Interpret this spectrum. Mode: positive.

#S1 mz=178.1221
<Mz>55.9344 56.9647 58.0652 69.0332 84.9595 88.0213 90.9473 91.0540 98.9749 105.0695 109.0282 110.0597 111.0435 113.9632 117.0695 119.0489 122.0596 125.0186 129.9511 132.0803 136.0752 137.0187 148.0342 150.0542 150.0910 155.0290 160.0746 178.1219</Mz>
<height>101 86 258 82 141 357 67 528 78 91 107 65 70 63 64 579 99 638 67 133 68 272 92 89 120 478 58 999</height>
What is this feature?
Ion C11H16NO+, likely [M+H]+ of C11H15NO; structure open. RT 6.3 min.

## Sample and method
Acquired on: Q Exactive
Run type: pooled QC
Method: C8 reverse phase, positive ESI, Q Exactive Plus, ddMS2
Dataset: Mice GIMap Stomach Positive
